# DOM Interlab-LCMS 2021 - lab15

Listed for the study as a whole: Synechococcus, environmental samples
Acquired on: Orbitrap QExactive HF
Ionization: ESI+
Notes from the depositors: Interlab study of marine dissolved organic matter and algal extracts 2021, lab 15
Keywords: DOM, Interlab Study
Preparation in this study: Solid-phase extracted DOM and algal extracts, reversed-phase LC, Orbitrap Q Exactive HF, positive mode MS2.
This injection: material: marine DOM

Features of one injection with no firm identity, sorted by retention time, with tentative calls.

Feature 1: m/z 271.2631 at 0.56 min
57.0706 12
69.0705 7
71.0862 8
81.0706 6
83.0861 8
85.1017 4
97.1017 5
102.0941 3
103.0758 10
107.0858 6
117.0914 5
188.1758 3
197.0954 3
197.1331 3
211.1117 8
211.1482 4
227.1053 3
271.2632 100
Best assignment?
Likely formula C17H34O2 ([M+H]+, ion C17H35O2+).
Peak assignments: m/z 57.0706 C4H9+ | m/z 69.0705 C5H9+ | m/z 71.0862 C5H11+ | m/z 81.0706 C6H9+ | m/z 83.0861 C6H11+ | m/z 85.1017 C6H13+ | m/z 97.1017 C7H13+ | m/z 103.0758 C5H11O2+ | m/z 107.0858 C8H11+ | m/z 117.0914 C6H13O2+ | m/z 271.2632 C17H35O2+ (precursor)

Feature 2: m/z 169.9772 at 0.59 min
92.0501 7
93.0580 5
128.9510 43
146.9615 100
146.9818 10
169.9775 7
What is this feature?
Likely inorganic or metal-containing ion.

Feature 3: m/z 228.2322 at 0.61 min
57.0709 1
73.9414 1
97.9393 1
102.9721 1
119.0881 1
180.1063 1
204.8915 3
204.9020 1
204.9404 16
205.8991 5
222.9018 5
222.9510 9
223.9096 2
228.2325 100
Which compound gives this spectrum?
Likely inorganic or metal-containing ion.

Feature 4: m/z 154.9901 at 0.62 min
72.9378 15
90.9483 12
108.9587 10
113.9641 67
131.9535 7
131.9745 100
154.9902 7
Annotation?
Likely inorganic or metal-containing ion.

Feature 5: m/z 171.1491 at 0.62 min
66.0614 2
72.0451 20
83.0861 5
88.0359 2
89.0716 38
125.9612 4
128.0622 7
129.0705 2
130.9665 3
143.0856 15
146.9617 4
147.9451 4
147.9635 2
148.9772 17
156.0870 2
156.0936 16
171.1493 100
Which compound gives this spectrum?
Tentatively 3-Cyclohexyl-1,1-dimethylurea, CN(C)C(=O)NC1CCCCC1 (C9H18N2O, [M+H]+).

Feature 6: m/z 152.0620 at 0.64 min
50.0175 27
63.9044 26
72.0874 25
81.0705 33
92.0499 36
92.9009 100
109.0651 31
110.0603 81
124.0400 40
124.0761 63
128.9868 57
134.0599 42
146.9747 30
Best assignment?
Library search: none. No formula scored well.

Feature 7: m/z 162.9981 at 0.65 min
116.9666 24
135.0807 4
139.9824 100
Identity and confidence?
Likely inorganic or metal-containing ion.

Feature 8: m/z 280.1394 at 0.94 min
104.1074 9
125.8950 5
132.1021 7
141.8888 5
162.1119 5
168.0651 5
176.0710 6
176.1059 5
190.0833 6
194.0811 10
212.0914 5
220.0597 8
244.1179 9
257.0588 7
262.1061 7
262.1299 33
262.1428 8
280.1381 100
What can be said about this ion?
Likely formula C11H21NO7 ([M+H]+, ion C11H22NO7+). A better scan would help confirm this.
Peak assignments: m/z 104.1074 C5H14NO+ | m/z 132.1021 C6H14NO2+ | m/z 176.0710 C10H10NO2+ | m/z 194.0811 C10H12NO3+ (loss of CH10O4) | m/z 244.1179 C11H18NO5+ (loss of 2 H2O) | m/z 262.1299 C11H20NO6+ (loss of H2O) | m/z 280.1381 C11H22NO7+ (precursor)

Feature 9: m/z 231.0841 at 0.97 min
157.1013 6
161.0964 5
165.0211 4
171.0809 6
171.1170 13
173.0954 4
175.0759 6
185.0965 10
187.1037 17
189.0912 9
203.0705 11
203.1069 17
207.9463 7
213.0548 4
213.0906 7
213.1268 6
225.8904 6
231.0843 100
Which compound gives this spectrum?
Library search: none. No formula scored well. Fragments with one fitting formula: 171.1170 C13H15+, 157.1013 C12H13+.

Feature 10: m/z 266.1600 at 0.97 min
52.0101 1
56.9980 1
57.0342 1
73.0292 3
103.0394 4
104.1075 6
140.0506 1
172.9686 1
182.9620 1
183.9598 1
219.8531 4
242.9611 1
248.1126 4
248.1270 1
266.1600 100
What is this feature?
Likely formula C11H24NO6 ([M]+, ion C11H24NO6+). A better scan would help confirm this.
Chance of each structure for C11H24NO6 [M]+: C[N+](C)(C)CCOC1OC(CO)C(O)C(O)C1O: 0.29 | C[N+](C)(C)CCOCC1OC(O)C(O)C(O)C1O: 0.03 | other: 0.68
Peak assignments: m/z 56.9980 C2HO2+ | m/z 57.0342 C3H5O+ | m/z 73.0292 C3H5O2+ | m/z 103.0394 C4H7O3+ | m/z 104.1075 C5H14NO+ | m/z 266.1600 C11H24NO6+ (precursor)

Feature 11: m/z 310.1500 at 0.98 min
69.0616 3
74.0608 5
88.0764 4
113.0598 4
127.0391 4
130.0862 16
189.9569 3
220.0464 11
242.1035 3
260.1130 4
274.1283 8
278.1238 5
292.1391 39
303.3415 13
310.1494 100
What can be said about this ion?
Tentative composition C12H24NO8+.
Peak assignments: m/z 74.0608 C3H8NO+ | m/z 88.0764 C4H10NO+ | m/z 113.0598 C6H9O2+ | m/z 127.0391 C6H7O3+ | m/z 130.0862 C6H12NO2+ | m/z 242.1035 C11H16NO5+ (loss of CH8O3) | m/z 260.1130 C11H18NO6+ (loss of CH6O2) | m/z 278.1238 C11H20NO7+ (loss of CH4O) | m/z 292.1391 C12H22NO7+ (loss of H2O) | m/z 310.1494 C12H24NO8+ (precursor)

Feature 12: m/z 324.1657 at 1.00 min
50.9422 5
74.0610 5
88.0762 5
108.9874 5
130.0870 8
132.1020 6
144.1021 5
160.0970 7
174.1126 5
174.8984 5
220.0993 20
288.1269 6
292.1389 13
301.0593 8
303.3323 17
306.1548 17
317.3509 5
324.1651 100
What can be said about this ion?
Ion formula C13H26NO8+; adduct and structure open. A better scan would help confirm this.

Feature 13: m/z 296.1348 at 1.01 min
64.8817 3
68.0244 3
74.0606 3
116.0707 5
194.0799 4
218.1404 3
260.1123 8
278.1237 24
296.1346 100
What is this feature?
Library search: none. No formula scored well. Precursor loses C6H12O6 to 116.0707. Fragments with one fitting formula: 116.0707 C5H10NO2+, 74.0606 C3H8NO+, 68.0244 C2H2N3+.

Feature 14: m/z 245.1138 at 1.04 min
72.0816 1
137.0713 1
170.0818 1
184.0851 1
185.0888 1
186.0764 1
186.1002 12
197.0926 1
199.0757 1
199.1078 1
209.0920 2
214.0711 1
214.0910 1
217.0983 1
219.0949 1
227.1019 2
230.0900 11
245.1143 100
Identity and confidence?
[M+H]+ of C10H16N2O5, probably Palythine, COC1=C(NCC(=O)O)CC(O)(CO)CC1=N. Likely class: Carboxylic acids and derivatives.
Chance of each structure for C10H16N2O5 [M+H]+: Palythine, COC1=C(NCC(=O)O)CC(O)(CO)CC1=N: 0.76 | other: 0.24
Peak assignments: m/z 72.0816 C4H10N+ | m/z 137.0713 C7H9N2O+ | m/z 170.0818 C8H12NO3+ (loss of C2H5NO2) | m/z 186.0764 C8H12NO4+ (loss of C2H5NO) | m/z 197.0926 C9H13N2O3+ (loss of CH4O2) | m/z 199.1078 C9H15N2O3+ (loss of CH2O2) | m/z 209.0920 C10H13N2O3+ (loss of 2 H2O) | m/z 214.0711 C9H12NO5+ (loss of CH5N) | m/z 230.0900 C9H14N2O5+• | m/z 245.1143 C10H17N2O5+ (precursor)

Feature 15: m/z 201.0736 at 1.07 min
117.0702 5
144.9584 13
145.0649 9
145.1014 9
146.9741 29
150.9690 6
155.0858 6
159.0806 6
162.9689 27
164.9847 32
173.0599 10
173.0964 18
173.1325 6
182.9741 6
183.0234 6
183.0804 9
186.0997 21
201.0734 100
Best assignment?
Reads as calcium adduct ion (CaC7H17N2S+).

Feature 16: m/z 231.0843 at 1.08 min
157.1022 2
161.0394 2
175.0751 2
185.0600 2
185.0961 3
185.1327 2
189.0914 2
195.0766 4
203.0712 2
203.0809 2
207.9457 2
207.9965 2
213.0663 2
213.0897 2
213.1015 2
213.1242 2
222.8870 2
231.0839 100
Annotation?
Tentative composition C8H16NaO6+. This spectrum alone may not be enough to confirm it.

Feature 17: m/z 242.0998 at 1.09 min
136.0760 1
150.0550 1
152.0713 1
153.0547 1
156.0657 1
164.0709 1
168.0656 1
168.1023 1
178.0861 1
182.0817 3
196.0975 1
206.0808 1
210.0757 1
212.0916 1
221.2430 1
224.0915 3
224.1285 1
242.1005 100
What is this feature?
Tentative composition C9H17NNaO5+.
Peak assignments: m/z 136.0760 C8H10NO+ | m/z 150.0550 C8H8NO2+ (loss of CH9NaO3) | m/z 152.0713 C8H10NO2+ (loss of CH7NaO3) | m/z 153.0547 C8H9O3+ (loss of CH8NNaO2) | m/z 156.0657 C7H10NO3+ (loss of C2H7NaO2) | m/z 164.0709 C9H10NO2+ (loss of H7NaO3) | m/z 168.0656 C8H10NO3+ (loss of CH7NaO2) | m/z 168.1023 C9H14NO2+ (loss of H3NaO3) | m/z 182.0817 C9H12NO3+ (loss of H5NaO2) | m/z 242.1005 C9H17NNaO5+ (precursor)

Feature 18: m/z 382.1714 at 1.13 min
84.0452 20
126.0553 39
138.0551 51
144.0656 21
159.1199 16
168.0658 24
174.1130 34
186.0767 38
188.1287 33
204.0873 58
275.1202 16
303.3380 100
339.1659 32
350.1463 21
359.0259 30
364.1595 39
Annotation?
Likely formula C15H27NO10 ([M+H]+, ion C15H28NO10+).
Chance of each structure for C15H27NO10 [M+H]+: COC1OC(CO)C(OC2OC(C)C(O)C(O)C2O)C(O)C1NC(C)=O: 0.17 | alpha-Fucp-(1->3)-GlcpNAcOMe, COC1OC(CO)C(O)C(OC2OC(C)C(O)C(O)C2O)C1NC(C)=O: 0.15 | CC(=O)NC1C(OC2C(O)CC(CO)C(O)C2O)OC(CO)C(O)C1O: 0.10 | CC(=O)NC1C(OC2C(O)C(C)OC(CO)C2O)OC(CO)C(O)C1O: 0.05 | CC(=O)NC1C(OC2C(C)OC(CO)C(O)C2O)OC(CO)C(O)C1O: 0.05 | other: 0.48
Peak assignments: m/z 84.0452 C4H6NO+ | m/z 126.0553 C6H8NO2+ | m/z 138.0551 C7H8NO2+ | m/z 144.0656 C6H10NO3+ | m/z 168.0658 C8H10NO3+ | m/z 174.1130 C8H16NO3+ | m/z 186.0767 C8H12NO4+ | m/z 188.1287 C9H18NO3+ | m/z 204.0873 C8H14NO5+ | m/z 339.1659 C14H27O9+ (loss of HNCO) | m/z 350.1463 C14H24NO9+ (loss of CH4O)

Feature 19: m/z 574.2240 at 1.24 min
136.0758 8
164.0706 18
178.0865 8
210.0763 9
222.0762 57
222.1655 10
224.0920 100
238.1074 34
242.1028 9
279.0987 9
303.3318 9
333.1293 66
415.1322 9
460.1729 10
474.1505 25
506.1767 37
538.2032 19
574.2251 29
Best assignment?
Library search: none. No formula scored well. Precursor loses 2 H2O to 538.2032. Fragments with one fitting formula: 136.0758 C8H10NO+.

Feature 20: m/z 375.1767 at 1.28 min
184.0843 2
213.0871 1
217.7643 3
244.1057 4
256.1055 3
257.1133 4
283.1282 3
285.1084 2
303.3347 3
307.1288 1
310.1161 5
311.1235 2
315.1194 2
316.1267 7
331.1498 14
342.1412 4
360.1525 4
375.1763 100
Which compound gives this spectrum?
Likely formula C16H26N2O8 ([M+H]+, ion C16H27N2O8+).
Peak assignments: m/z 184.0843 C8H12N2O3+• | m/z 213.0871 C9H13N2O4+ | m/z 244.1057 C10H16N2O5+• | m/z 256.1055 C11H16N2O5+• | m/z 257.1133 C11H17N2O5+ | m/z 285.1084 C12H17N2O6+ (loss of C4H10O2) | m/z 307.1288 C15H19N2O5+ (loss of CH8O3) | m/z 310.1161 C14H18N2O6+• | m/z 315.1194 C13H19N2O7+ (loss of C3H8O) | m/z 316.1267 C13H20N2O7+• | m/z 375.1763 C16H27N2O8+ (precursor)

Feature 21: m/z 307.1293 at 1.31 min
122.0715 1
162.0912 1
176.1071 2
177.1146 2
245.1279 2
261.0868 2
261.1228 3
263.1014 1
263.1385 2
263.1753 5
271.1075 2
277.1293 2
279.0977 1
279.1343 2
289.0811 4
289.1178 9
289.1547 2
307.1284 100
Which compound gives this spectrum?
Tentative composition C15H19N2O5+. This spectrum alone may not be enough to confirm it.

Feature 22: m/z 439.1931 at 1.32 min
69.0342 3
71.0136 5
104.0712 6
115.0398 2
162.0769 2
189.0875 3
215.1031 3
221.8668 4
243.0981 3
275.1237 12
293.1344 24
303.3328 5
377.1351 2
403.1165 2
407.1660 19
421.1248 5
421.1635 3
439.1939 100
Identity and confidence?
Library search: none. Formula candidates: C17H31N2O11+ 0.18. Fragments with one fitting formula: 162.0769 C6H12NO4+, 115.0398 C5H7O3+, 104.0712 C4H10NO2+, 71.0136 C3H3O2+, 69.0342 C4H5O+.

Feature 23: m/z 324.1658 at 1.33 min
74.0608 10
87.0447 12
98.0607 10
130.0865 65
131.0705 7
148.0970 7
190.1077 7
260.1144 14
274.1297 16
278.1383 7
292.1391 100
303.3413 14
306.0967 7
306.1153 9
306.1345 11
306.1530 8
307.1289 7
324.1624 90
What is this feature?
Tentative composition C13H26NO8+. A better scan would help confirm this.
Peak assignments: m/z 74.0608 C3H8NO+ | m/z 87.0447 C4H7O2+ | m/z 98.0607 C5H8NO+ | m/z 130.0865 C6H12NO2+ | m/z 131.0705 C6H11O3+ | m/z 148.0970 C6H14NO3+ | m/z 190.1077 C8H16NO4+ | m/z 260.1144 C11H18NO6+ (loss of C2H8O2) | m/z 274.1297 C12H20NO6+ (loss of CH6O2) | m/z 292.1391 C12H22NO7+ (loss of CH4O)

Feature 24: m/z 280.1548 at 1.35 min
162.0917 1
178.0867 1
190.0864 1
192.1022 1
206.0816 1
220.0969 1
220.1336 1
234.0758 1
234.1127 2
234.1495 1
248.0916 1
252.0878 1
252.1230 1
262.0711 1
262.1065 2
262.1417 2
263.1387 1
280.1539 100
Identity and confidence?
Tentative composition C15H22NO4+.

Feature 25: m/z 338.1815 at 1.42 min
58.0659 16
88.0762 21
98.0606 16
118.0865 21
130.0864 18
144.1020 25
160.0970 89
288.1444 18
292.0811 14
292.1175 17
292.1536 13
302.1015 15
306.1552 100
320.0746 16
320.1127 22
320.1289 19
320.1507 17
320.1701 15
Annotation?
Likely formula C14H27NO8 ([M+H]+, ion C14H28NO8+).
Peak assignments: m/z 58.0659 C3H8N+ | m/z 88.0762 C4H10NO+ | m/z 98.0606 C5H8NO+ | m/z 118.0865 C5H12NO2+ | m/z 130.0864 C6H12NO2+ | m/z 144.1020 C7H14NO2+ | m/z 160.0970 C7H14NO3+ | m/z 288.1444 C13H22NO6+ (loss of CH6O2) | m/z 306.1552 C13H24NO7+ (loss of CH4O)
